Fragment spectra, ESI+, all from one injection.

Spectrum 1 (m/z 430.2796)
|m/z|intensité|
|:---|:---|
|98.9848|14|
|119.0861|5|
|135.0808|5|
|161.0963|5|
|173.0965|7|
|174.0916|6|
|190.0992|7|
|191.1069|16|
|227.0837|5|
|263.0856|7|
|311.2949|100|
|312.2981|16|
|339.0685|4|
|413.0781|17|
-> Low-mass fragments fit 119.0861 C9H11+. Candidate ion formulas, none certain: C22H40NO7+ (55% of fragment height). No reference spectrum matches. Eluted at 26.3 min.

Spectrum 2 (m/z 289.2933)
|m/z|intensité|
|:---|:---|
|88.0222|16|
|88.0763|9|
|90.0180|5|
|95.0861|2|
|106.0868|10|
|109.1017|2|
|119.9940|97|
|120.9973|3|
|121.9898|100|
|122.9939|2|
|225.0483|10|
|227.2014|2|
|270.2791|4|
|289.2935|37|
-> Low-mass fragments fit 88.0763 C4H10NO+. No formula scored well. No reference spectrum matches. Eluted at 26.3 min.

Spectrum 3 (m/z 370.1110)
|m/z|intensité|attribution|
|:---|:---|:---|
|132.0811|6|C9H10N+|
|156.0807|6|C11H10N+|
|160.0760|12|C10H10NO+|
|170.0965|11||
|171.1044|100||
|172.1079|9||
|174.0916|30||
|175.0993|6||
|188.0702|4||
|203.0943|49|C12H13NO2+•|
|204.0976|5||
|291.1247|7||
|355.0876|17|C19H17NO4S+•|
|370.1112|61|precursor|
-> [M+H]+ of C20H19NO4S; a weak lead is (4-acetylphenyl) 5-(dimethylamino)naphthalene-1-sulfonate, CC(=O)c1ccc(OS(=O)(=O)c2cccc3c(N(C)C)cccc23)cc1 or something close to it. Class: Naphthalenes. (p = 0.52). Eluted at 26.3 min.
Chance of each structure for C20H19NO4S [M+H]+: (4-acetylphenyl) 5-(dimethylamino)naphthalene-1-sulfonate, CC(=O)c1ccc(OS(=O)(=O)c2cccc3c(N(C)C)cccc23)cc1, p=0.39 | CC(=O)c1cccc(OS(=O)(=O)c2cccc3c(N(C)C)cccc23)c1 (in silico), p=0.03 | none of these, p=0.58

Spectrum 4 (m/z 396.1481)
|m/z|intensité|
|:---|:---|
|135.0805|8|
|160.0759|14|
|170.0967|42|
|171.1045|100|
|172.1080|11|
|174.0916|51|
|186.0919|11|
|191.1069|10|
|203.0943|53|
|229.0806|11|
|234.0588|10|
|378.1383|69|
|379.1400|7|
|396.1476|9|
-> Precursor loses H2O to 378.1383. Candidate ion formulas, none certain: C19H26NO6S+ (85% of fragment height); C13H27NNaO11+ (90% of fragment height). Top candidate: [M+H]+ of C19H25NO6S. Assuming C19H26NO6S+: fragments: 378.1383 C19H24NO5S+, 234.0588 C12H12NO2S+, 191.1069 C12H15O2+, 186.0919 C12H12NO+, 160.0759 C10H10NO+, 135.0805 C9H11O+. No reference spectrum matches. Eluted at 26.3 min.

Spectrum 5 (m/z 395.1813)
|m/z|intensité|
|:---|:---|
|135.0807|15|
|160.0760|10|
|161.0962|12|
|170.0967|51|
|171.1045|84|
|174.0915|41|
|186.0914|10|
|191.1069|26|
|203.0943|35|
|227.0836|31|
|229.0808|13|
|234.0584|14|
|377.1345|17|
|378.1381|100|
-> No formula scored well. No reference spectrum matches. Eluted at 26.3 min.

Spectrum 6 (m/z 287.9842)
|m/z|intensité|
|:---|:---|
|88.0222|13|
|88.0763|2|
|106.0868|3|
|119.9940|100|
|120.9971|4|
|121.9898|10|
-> Candidate ion formulas, none certain: C6H10NO8S2+ (69% of fragment height). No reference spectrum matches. Eluted at 26.3 min.

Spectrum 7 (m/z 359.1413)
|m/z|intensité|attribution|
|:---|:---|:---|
|57.0708|5|C4H9+|
|119.0859|4||
|131.0494|3||
|135.0807|34|C9H11O+|
|164.0531|2||
|167.0262|4|C9H8ClO+|
|171.1038|5||
|172.1159|3||
|173.0963|100|C12H13O+|
|174.0994|7||
|203.0936|7||
|227.0836|11|C12H16ClO2+|
|323.0197|4||
|359.1405|14|precursor|
-> [M+H]+ of C21H23ClO3; a weak lead is C#CCOc1ccc(C(C)(C)c2ccc(OCC(O)CCl)cc2)cc1 or something close to it. (p = 0.52). Eluted at 26.3 min.
Chance of each structure: CC(C)(c1ccc(OCC(O)CO)cc1)c1ccc(OCC(O)CCl)cc1 as [M+H-2H2O]+, p=0.24 | C#CCOc1ccc(C(C)(C)c2ccc(OCC(O)CCl)cc2)cc1 as [M+H]+, p=0.15 | none of these, p=0.61

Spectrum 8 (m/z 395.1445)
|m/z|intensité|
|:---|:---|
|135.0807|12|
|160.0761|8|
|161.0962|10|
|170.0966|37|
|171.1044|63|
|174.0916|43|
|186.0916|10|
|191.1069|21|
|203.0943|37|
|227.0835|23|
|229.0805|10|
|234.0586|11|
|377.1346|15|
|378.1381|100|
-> Precursor loses H2O to 377.1346. No formula scored well. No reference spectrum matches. Eluted at 26.3 min.

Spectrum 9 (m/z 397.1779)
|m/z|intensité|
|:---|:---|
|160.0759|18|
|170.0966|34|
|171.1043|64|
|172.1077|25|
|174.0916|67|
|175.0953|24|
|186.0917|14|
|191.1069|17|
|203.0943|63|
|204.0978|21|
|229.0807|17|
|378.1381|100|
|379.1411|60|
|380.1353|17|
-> No formula scored well. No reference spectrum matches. Eluted at 26.3 min.

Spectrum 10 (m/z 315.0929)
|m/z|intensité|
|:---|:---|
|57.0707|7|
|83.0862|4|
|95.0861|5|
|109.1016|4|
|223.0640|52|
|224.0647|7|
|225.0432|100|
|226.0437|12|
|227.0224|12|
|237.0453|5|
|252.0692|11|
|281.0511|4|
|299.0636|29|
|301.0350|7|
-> Likely siloxane background ion. (p = 0.95). Eluted at 26.3 min.

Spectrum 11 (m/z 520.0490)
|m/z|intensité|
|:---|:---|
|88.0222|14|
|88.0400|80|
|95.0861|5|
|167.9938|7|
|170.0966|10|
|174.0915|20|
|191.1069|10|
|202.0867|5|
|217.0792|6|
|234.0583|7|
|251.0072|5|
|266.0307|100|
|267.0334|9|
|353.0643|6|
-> Low-mass fragments fit 88.0400 C3H6NO2+. No formula scored well. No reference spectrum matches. Eluted at 26.3 min.

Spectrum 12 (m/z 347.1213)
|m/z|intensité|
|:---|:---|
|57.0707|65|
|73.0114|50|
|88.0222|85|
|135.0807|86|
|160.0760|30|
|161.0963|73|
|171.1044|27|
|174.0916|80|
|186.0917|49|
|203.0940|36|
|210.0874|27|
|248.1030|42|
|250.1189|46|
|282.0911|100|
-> Low-mass fragments fit 57.0707 C4H9+. No formula scored well. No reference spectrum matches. Eluted at 26.3 min.

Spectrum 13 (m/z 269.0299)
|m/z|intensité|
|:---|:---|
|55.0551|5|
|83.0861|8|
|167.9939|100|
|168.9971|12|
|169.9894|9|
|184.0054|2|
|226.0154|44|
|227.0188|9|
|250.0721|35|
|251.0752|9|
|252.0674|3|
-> Low-mass fragments fit 55.0551 C4H7+. No formula scored well. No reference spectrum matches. Eluted at 26.3 min.

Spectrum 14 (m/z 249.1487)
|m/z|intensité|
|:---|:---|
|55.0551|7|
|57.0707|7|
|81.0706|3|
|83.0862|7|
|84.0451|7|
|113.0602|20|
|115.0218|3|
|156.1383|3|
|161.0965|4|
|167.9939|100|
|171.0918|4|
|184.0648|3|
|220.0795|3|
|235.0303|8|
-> Best ion formula, uncertain: C15H21O3+. Some main peaks are unassigned, so the spectrum may be mixed. Eluted at 26.4 min.

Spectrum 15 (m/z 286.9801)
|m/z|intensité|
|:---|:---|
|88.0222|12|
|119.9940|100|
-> Candidate ion formulas, none certain: C9H7N2O5S2+ (74% of fragment height). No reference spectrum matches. Eluted at 26.4 min.

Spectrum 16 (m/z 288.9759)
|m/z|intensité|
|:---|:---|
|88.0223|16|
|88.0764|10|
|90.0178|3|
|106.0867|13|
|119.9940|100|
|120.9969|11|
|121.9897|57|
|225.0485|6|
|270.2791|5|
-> Low-mass fragments fit 88.0764 C4H10NO+. No formula scored well. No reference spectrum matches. Eluted at 26.4 min.

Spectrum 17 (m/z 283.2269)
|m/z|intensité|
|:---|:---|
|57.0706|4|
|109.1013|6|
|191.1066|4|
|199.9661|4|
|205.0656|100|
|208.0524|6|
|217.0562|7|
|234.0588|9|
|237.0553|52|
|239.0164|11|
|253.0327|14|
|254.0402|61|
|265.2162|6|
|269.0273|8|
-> Best ion formula, uncertain: C17H31O3+. Some main peaks are unassigned, so the spectrum may be mixed. Eluted at 26.4 min.

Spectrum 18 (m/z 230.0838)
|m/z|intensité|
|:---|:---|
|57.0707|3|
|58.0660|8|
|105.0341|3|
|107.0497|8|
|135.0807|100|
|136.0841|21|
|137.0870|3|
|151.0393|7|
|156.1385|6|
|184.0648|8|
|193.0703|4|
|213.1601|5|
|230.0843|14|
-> Low-mass fragments fit 107.0497 C7H7O+, 58.0660 C3H8N+. No formula scored well. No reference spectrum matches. Eluted at 26.4 min.

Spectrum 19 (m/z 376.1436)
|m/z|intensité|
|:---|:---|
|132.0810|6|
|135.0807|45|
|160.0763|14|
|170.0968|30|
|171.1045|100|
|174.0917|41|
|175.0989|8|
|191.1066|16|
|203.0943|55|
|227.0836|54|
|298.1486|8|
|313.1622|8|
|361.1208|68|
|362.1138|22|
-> Low-mass fragments fit 132.0810 C9H10N+. No formula scored well. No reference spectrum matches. Eluted at 26.4 min.

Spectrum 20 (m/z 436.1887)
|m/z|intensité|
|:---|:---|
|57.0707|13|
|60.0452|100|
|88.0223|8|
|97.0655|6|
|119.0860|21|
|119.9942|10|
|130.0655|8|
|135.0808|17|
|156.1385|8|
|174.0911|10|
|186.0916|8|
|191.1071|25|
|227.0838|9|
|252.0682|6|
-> Low-mass fragments fit 130.0655 C9H8N+, 119.0860 C9H11+, 97.0655 C6H9O+, 60.0452 C2H6NO+, 57.0707 C4H9+. Candidate ion formulas, none certain: C19H31N3NaO5S+ (92% of fragment height). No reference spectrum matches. Eluted at 26.4 min.

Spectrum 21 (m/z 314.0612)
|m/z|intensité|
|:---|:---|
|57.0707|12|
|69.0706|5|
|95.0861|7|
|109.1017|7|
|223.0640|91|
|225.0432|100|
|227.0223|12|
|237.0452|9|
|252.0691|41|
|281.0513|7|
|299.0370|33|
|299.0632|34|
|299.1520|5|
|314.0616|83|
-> Low-mass fragments fit 109.1017 C8H13+, 95.0861 C7H11+, 69.0706 C5H9+, 57.0707 C4H9+. No formula scored well. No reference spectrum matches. Eluted at 26.4 min.

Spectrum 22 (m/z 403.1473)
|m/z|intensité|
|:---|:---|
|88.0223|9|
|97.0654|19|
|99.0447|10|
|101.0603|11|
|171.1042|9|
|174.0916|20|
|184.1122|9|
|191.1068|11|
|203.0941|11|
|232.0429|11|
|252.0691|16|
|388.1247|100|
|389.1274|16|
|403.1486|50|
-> Low-mass fragments fit 101.0603 C5H9O2+, 99.0447 C5H7O2+, 97.0654 C6H9O+. Candidate ion formulas, none certain: C16H27N4O4S2+ (90% of fragment height). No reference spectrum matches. Eluted at 26.4 min.

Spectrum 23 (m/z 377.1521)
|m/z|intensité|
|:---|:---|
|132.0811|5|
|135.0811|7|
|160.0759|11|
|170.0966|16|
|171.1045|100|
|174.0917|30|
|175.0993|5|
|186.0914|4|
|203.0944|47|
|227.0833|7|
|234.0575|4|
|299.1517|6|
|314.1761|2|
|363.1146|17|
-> Best ion formula, uncertain: C21H26ClO4+. Another ion of the same compound would help confirm this. Some main peaks are unassigned, so the spectrum may be mixed. Eluted at 26.4 min.

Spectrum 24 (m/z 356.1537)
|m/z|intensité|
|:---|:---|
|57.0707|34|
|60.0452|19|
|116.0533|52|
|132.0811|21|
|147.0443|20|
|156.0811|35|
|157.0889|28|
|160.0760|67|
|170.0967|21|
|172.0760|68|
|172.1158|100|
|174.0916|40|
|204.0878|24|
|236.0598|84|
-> Candidate ion formulas, none certain: C17H26NO5S+ (93% of fragment height). Top candidate: [M+H]+ of C17H25NO5S. Assuming C17H26NO5S+: fragment formulas: 236.0598 C8H14NO5S+, 204.0878 C8H14NO5+, 172.1158 C9H18NS+, 172.0760 C11H10NO+, 160.0760 C10H10NO+, 156.0811 C11H10N+, 147.0443 C9H7O2+, 132.0811 C9H10N+, 116.0533 C5H10NS+, 60.0452 C2H6NO+, 57.0707 C4H9+. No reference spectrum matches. Eluted at 26.4 min.

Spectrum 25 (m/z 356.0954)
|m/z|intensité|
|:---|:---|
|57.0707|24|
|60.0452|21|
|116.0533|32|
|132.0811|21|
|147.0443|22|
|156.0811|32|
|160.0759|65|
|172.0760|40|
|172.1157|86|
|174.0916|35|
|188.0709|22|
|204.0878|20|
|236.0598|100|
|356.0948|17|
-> Low-mass fragments fit 156.0811 C11H10N+, 132.0811 C9H10N+, 60.0452 C2H6NO+, 57.0707 C4H9+. No formula scored well. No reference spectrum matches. Eluted at 26.4 min.

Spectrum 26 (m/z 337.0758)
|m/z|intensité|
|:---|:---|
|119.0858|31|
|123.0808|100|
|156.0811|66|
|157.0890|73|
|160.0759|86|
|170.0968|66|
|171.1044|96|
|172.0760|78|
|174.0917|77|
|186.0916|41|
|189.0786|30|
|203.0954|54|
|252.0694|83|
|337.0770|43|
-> Low-mass fragments fit 156.0811 C11H10N+, 123.0808 C8H11O+, 119.0858 C9H11+. No formula scored well. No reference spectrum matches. Eluted at 26.4 min.

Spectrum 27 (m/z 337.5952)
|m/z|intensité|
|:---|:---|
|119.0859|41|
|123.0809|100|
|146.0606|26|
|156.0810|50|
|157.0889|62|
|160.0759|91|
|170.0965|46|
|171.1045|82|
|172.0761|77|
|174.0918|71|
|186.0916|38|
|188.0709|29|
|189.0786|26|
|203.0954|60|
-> Low-mass fragments fit 123.0809 C8H11O+, 119.0859 C9H11+. No formula scored well. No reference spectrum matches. Eluted at 26.4 min.

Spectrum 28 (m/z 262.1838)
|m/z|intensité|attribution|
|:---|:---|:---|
|57.0707|100|C4H9+|
|95.0863|7|C7H11+|
|100.0763|16|C5H10NO+|
|109.1014|6|C8H13+|
|123.0808|13|C8H11O+|
|143.9971|7||
|156.1386|83|C9H18NO+|
|157.1423|7||
|162.0076|7||
|171.0143|12||
|234.1287|6||
|244.1736|7|C13H26NOS+ (loss of H2O)|
|247.0993|11||
|248.1061|8||
-> Best ion formula, uncertain: C13H28NO2S+. (p = 0.54). Eluted at 26.4 min.

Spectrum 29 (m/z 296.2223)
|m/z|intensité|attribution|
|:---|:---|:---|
|57.0707|14|C4H9+|
|81.0705|15|C6H9+|
|95.0861|14|C7H11+|
|107.0496|36|C7H7O+|
|109.1016|12|C8H13+|
|121.1014|9|C9H13+|
|123.0808|16|C8H11O+|
|149.0600|43|C9H9O2+|
|167.0706|25|C9H11O3+|
|167.9934|9||
|172.1156|10||
|225.0430|9||
|281.0509|100||
|283.0307|64||
-> Best ion formula, uncertain: C17H30NO3+. (p = 0.59). Eluted at 26.4 min.

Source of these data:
Source given for the study: environmental samples
Study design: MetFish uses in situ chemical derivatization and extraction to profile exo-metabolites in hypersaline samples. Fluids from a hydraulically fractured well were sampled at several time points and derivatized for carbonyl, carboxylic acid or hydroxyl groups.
Material: fracking fluid
Method: amino acid targeted analysis
Data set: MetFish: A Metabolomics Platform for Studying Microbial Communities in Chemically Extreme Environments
